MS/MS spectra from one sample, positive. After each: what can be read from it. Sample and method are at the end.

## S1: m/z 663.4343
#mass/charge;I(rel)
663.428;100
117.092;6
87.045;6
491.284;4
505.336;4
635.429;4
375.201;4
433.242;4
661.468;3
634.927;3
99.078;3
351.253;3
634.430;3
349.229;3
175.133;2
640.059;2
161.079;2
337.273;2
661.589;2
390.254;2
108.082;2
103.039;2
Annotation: Small ions: 103.039 C4H7O3+. No formula scored well. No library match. Eluted at 8.1 min.

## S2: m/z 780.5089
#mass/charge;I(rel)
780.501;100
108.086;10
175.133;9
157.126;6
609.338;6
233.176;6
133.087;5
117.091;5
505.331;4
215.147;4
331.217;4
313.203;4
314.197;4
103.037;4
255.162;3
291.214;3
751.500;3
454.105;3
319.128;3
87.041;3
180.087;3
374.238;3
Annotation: Small ions: 117.091 C6H13O2+. No formula scored well. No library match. Eluted at 8.2 min.

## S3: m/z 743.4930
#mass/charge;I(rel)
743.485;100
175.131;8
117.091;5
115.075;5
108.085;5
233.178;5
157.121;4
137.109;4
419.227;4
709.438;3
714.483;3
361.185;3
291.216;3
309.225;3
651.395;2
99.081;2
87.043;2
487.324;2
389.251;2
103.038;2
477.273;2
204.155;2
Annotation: Small ions: 117.091 C6H13O2+, 99.081 C6H11O+. No formula scored well. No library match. Eluted at 8.5 min.

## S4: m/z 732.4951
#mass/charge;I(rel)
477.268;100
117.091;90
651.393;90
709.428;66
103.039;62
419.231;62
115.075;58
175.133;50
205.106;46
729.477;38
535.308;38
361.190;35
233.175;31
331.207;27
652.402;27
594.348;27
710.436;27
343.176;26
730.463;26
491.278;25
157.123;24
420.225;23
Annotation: Small ions: 157.123 C9H17O2+, 117.091 C6H13O2+, 115.075 C6H11O2+, 103.039 C4H7O3+. No formula scored well. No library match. Eluted at 8.5 min.

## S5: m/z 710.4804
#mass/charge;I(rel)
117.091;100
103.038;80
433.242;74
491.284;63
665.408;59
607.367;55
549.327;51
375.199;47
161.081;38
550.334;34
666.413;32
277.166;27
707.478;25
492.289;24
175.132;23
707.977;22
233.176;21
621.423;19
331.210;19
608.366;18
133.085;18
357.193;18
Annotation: Small ions: 117.091 C6H13O2+, 103.038 C4H7O3+. No formula scored well. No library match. Eluted at 8.5 min.

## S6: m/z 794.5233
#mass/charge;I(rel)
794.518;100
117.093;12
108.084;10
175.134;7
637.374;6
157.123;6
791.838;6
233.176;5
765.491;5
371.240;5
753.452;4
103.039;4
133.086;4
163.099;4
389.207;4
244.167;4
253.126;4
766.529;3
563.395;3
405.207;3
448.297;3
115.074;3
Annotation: Neutral losses: CO to 766.529. Small ions: 103.039 C4H7O3+. No formula scored well. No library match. Eluted at 8.6 min.

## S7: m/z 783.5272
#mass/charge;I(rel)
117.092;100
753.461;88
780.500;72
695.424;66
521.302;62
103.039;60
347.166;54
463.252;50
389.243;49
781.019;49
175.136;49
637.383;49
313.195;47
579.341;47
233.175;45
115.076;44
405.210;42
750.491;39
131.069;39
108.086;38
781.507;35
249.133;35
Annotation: Small ions: 103.039 C4H7O3+. No formula scored well. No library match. Eluted at 8.6 min.

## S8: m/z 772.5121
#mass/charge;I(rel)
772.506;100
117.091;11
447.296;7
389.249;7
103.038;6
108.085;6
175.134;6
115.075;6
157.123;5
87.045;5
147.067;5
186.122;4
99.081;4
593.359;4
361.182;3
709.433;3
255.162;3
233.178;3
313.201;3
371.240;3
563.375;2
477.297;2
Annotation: Small ions: 157.123 C9H17O2+, 117.091 C6H13O2+, 115.075 C6H11O2+, 103.038 C4H7O3+, 87.045 C4H7O2+. No formula scored well. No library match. Eluted at 8.7 min.

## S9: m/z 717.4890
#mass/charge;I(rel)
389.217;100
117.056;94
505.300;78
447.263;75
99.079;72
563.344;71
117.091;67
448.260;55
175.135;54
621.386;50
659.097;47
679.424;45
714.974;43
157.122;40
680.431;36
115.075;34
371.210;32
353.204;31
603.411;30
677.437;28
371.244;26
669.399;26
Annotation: Small ions: 157.122 C9H17O2+, 117.091 C6H13O2+, 115.075 C6H11O2+. No formula scored well. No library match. Eluted at 8.8 min.

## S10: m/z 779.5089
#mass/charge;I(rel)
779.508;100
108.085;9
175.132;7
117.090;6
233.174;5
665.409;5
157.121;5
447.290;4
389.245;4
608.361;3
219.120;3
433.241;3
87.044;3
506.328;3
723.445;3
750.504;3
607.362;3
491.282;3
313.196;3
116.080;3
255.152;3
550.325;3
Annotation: Neutral losses: C4H8 to 723.445. Small ions: 87.044 C4H7O2+. No formula scored well. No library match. Eluted at 8.9 min.

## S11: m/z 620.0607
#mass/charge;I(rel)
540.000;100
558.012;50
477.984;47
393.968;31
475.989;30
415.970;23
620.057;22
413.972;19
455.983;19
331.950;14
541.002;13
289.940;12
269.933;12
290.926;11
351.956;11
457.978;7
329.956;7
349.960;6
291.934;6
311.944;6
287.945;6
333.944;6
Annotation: Reads as inorganic or metal-containing ion. Eluted at 8.9 min.

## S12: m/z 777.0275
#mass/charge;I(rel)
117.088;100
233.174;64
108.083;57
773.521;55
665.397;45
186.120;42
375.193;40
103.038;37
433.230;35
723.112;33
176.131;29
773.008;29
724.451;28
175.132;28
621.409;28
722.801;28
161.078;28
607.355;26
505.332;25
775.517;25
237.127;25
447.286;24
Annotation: Small ions: 103.038 C4H7O3+. No formula scored well. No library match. Eluted at 8.9 min.

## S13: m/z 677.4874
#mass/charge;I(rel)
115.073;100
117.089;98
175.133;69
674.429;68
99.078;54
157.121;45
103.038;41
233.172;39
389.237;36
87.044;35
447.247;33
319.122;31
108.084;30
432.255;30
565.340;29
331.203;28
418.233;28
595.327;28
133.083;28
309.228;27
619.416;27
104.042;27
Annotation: Small ions: 103.038 C4H7O3+, 87.044 C4H7O2+. No formula scored well. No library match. Eluted at 8.9 min.

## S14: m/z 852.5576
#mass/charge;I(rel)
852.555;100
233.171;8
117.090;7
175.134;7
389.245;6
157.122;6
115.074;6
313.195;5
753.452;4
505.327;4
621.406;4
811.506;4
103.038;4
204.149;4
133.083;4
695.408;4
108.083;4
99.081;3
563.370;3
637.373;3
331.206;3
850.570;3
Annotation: Small ions: 103.038 C4H7O3+, 99.081 C6H11O+. No formula scored well. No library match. Eluted at 9.0 min.

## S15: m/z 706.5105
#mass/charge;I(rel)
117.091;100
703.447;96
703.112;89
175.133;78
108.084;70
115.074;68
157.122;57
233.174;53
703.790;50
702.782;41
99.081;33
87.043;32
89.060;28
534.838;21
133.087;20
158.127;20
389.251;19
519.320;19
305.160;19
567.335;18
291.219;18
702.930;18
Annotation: Small ions: 99.081 C6H11O+, 89.060 C4H9O2+. Possible markers: 89.060 (polyethylene glycol unit). No formula scored well. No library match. Eluted at 9.1 min.

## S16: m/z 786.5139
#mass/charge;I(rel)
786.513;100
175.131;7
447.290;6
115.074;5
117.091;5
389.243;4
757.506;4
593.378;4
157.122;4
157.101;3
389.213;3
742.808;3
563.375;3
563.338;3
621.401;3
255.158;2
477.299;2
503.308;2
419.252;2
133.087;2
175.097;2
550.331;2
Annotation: Small ions: 157.101 C12H13+, 117.091 C6H13O2+. No formula scored well. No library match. Eluted at 9.1 min.

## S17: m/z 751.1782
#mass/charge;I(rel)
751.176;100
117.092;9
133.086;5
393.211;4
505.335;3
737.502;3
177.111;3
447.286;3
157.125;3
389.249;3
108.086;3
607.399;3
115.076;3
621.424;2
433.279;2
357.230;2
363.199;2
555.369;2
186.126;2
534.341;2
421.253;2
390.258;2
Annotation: Small ions: 133.086 C6H13O3+, 115.076 C6H11O2+. Possible markers: 133.086 (polyethylene glycol unit). No formula scored well. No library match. Eluted at 10.1 min.

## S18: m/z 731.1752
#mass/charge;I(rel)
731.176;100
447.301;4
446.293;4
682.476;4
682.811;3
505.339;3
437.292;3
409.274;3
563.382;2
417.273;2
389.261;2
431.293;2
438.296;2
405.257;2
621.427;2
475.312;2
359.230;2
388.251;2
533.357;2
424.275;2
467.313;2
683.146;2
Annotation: Ion formula probably C32H36NaO18+. This scan alone may not settle the call. Eluted at 10.7 min.

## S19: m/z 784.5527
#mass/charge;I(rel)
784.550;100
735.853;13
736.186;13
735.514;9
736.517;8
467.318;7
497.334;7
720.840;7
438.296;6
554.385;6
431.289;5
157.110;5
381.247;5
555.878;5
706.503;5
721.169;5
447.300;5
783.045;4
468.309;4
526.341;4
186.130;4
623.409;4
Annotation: Neutral losses: C6H6 to 706.503. No formula scored well. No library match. Eluted at 11.1 min.

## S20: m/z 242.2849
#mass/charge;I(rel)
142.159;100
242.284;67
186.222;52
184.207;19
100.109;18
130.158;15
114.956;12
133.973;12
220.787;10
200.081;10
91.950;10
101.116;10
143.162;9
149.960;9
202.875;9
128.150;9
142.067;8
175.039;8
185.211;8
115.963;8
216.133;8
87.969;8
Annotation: Tentatively Tetrabutylammonium, CCCC[N+](CCCC)(CCCC)CCCC (C16H36N, [M]+). Class: Organonitrogen compounds. Eluted at 13.9 min.
Possible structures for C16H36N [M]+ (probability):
Tetrabutylammonium, CCCC[N+](CCCC)(CCCC)CCCC (0.56)
tributyl(2-methylpropyl)azanium, CCCC[N+](CCCC)(CCCC)CC(C)C (0.04)
dibutyl-bis(2-methylpropyl)azanium, CCCC[N+](CCCC)(CC(C)C)CC(C)C (0.03)
none of these (0.37)
Fragment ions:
242.284 C16H36N+ precursor
186.222 C12H28N+ (loss of C4H8)
142.159 C9H20N+ (loss of C7H16)

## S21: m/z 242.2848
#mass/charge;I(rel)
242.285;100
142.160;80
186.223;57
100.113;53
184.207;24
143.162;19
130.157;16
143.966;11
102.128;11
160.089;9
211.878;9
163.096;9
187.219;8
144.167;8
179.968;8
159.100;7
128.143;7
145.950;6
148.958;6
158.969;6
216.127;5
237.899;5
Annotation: Ion formula C16H36N+; adduct and structure open. This scan alone may not settle the call. Eluted at 14.0 min.

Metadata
Species: Mus musculus
MS platform: maXis
Treatment: drinking water only (control)
Treatment stage: Post-treatment
Method: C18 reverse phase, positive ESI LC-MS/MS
Material: feces
Time: day after treatment: d16
Keywords: Metabolomics
